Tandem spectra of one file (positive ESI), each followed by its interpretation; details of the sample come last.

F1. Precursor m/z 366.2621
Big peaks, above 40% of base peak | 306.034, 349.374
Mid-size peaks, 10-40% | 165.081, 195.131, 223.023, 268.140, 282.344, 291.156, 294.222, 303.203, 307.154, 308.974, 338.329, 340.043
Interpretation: Tentative composition C21H36NO4+. Much of the strong signal is not assigned to this ion. RT 88.2 min.

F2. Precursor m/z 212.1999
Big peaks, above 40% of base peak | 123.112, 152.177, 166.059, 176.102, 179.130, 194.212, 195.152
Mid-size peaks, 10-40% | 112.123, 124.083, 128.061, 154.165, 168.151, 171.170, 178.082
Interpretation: Tentative composition C13H26NO+. Much of the strong signal is not assigned to this ion. RT 88.2 min.

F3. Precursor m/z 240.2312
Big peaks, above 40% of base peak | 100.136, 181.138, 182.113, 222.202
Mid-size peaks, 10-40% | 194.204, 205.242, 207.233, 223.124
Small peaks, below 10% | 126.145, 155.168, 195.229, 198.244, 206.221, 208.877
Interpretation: Tentative composition C15H30NO+. A better scan would help confirm this. Much of the strong signal is not assigned to this ion. RT 88.2 min.

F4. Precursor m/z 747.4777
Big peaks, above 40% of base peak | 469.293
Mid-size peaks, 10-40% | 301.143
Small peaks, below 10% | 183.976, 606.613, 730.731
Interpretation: Tentative composition C44H68NaO8+. Confidence 0.61. RT 88.3 min.
Peaks:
  m/z 301.143 C18H21O4+

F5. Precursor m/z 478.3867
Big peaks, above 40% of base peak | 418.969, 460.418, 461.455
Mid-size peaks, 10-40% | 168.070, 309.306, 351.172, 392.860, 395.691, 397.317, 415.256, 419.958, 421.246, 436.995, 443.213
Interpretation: Tentative composition C29H52NO4+. A better scan would help confirm this. Much of the strong signal is not assigned to this ion. RT 88.4 min.

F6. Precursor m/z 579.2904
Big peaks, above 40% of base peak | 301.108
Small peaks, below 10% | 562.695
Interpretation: Tentative composition C32H44NaO8+. Confidence 0.81. RT 88.5 min.
Peaks:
  m/z 301.108 C17H17O5+

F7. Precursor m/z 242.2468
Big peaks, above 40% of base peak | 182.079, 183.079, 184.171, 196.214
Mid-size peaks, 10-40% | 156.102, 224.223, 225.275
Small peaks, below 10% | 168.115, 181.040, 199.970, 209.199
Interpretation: Tentative composition C15H32NO+. A better scan would help confirm this. RT 88.5 min.

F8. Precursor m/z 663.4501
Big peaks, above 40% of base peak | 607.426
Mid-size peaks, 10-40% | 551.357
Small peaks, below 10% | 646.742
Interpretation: Likely Tris(2,4-di-tert-butylphenyl)phosphate, CC(C)(C)c1ccc(OP(=O)(Oc2ccc(C(C)(C)C)cc2C(C)(C)C)Oc2ccc(C(C)(C)C)cc2C(C)(C)C)c(C(C)(C)C)c1 (C42H63O4P, [M+H]+). A better scan would help confirm this. Confidence 0.74. RT 88.5 min.
Peaks:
  m/z 607.426 C39H60O3P+ loss of C3H4O
Chance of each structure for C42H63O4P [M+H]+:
  Tris(2,4-di-tert-butylphenyl)phosphate, CC(C)(C)c1ccc(OP(=O)(Oc2ccc(C(C)(C)C)cc2C(C)(C)C)Oc2ccc(C(C)(C)C)cc2C(C)(C)C)c(C(C)(C)C)c1 (74%)
  tris(3,5-ditert-butylphenyl) phosphate, CC(C)(C)c1cc(OP(=O)(Oc2cc(C(C)(C)C)cc(C(C)(C)C)c2)Oc2cc(C(C)(C)C)cc(C(C)(C)C)c2)cc(C(C)(C)C)c1 (4%)
  not listed (22%)

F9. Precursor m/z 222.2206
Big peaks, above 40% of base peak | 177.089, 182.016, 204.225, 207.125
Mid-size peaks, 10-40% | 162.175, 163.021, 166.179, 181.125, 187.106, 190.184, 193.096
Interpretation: Tentative composition C15H28N+. This ion alone may not settle the call. Much of the strong signal is not assigned to this ion. RT 88.5 min.

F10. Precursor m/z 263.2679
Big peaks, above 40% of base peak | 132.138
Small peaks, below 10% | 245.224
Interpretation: Tentative composition C14H35N2O2+. A better scan would help confirm this. Confidence 0.69. RT 88.6 min.
Peaks:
  m/z 132.138 C7H18NO+

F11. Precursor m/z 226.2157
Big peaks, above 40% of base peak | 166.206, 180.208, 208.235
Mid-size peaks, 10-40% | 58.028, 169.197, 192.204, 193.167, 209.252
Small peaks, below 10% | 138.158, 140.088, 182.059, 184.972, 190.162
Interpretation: Tentative composition C14H28NO+. A better scan would help confirm this. Much of the strong signal is not assigned to this ion. RT 88.7 min.

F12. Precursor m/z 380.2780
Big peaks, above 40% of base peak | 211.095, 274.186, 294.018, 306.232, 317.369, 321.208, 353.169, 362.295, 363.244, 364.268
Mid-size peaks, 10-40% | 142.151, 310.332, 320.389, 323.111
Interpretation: Tentative composition C22H38NO4+. RT 88.9 min.

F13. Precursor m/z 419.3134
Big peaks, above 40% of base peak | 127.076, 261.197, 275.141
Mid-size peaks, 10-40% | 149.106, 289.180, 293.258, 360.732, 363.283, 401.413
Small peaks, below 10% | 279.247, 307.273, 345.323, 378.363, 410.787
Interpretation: Tentative composition C26H43O4+. A better scan would help confirm this. Much of the strong signal is not assigned to this ion. RT 88.9 min.

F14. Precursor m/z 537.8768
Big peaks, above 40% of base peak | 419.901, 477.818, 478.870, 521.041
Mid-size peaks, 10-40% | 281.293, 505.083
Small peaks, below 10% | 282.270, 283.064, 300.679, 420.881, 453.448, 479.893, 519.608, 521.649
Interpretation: Likely inorganic or metal-containing ion. A better scan would help confirm this. Confidence 0.78. RT 89.0 min.

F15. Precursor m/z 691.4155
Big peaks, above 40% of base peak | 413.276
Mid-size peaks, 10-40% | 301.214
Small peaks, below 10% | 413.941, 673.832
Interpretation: Tentative composition C40H60NaO8+. A better scan would help confirm this. Much of the strong signal is not assigned to this ion. RT 89.1 min.

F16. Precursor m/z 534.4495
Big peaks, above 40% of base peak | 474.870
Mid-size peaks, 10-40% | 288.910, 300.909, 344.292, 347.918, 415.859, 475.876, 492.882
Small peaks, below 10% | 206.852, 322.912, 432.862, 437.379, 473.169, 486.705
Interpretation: Tentative composition C33H60NO4+. A better scan would help confirm this. RT 89.1 min.

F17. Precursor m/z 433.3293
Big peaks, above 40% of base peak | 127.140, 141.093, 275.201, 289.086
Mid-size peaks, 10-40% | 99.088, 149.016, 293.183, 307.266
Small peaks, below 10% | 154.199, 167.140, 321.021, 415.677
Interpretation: Tentative composition C27H45O4+. Much of the strong signal is not assigned to this ion. RT 89.2 min.

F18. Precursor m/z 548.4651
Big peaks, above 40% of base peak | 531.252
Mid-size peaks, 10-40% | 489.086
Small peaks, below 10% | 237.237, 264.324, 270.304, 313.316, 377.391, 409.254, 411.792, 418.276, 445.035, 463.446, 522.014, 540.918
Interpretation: Tentative composition C34H62NO4+. A better scan would help confirm this. RT 89.2 min.

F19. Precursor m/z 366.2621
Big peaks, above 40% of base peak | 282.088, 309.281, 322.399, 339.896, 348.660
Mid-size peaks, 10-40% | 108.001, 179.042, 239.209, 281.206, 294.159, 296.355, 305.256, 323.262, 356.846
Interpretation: Tentative composition C21H36NO4+. A better scan would help confirm this. RT 89.3 min.

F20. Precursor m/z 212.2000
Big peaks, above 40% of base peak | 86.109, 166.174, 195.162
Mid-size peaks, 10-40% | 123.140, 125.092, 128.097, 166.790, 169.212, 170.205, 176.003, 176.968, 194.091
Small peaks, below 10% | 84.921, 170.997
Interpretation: Tentative composition C13H26NO+. RT 89.3 min.

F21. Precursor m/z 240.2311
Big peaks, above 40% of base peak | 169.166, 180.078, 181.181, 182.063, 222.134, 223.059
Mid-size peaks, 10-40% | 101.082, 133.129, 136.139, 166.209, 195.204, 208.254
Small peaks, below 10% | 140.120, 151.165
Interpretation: Tentative composition C15H30NO+. RT 89.3 min.

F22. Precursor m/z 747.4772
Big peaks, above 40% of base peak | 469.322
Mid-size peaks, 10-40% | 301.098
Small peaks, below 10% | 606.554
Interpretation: Tentative composition C44H68NaO8+. A better scan would help confirm this. Much of the strong signal is not assigned to this ion. RT 89.4 min.

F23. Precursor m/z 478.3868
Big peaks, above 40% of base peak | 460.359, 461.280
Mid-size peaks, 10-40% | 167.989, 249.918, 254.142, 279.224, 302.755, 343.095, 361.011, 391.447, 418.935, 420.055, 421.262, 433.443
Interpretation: Tentative composition C29H52NO4+. A better scan would help confirm this. Much of the strong signal is not assigned to this ion. RT 89.4 min.

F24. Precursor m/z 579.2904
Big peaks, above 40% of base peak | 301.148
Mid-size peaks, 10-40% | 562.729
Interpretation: Tentative composition C32H44NaO8+. A better scan would help confirm this. Much of the strong signal is not assigned to this ion. RT 89.5 min.

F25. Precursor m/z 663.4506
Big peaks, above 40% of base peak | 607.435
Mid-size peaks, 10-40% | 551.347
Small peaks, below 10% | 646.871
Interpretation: The ion is C42H64O4P+. A better scan would help confirm this. Much of the strong signal is not assigned to this ion. RT 89.6 min.

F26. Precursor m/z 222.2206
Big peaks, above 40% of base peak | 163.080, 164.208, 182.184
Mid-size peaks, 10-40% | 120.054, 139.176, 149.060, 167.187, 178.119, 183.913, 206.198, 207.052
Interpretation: Tentative composition C15H28N+. This ion alone may not settle the call. RT 89.7 min.

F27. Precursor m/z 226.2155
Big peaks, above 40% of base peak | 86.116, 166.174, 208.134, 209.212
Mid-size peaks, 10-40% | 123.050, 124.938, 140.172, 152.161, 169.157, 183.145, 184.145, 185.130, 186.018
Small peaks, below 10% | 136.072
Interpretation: Tentative composition C14H28NO+. This ion alone may not settle the call. Much of the strong signal is not assigned to this ion. RT 89.8 min.

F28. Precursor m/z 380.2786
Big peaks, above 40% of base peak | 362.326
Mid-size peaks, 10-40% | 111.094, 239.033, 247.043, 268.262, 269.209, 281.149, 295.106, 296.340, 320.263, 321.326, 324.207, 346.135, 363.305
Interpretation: Tentative composition C22H38NO4+. Much of the strong signal is not assigned to this ion. RT 90.0 min.

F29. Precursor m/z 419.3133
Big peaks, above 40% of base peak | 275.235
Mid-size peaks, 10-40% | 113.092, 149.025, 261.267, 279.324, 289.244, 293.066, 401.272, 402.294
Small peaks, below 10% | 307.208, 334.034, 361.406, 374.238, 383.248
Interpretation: Tentative composition C26H43O4+. RT 90.0 min.

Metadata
Species: Homo sapiens
Instrument: LTQ Orbitrap Velos
Preparation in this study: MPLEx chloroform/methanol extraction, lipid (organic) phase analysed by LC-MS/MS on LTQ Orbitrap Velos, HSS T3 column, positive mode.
Time: 12 h
Treatment: icMERS-CoV infection
Extract: MPLEx chloroform phase (lipids)
Material: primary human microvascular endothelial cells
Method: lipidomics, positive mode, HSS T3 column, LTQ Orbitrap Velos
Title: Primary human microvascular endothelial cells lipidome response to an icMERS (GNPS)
